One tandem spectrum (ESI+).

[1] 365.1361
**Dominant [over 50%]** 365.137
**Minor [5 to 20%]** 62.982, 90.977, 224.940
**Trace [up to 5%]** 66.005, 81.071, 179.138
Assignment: Tentative composition C20H22NaO5+. A better scan would help confirm this. Retention 6.6 min.
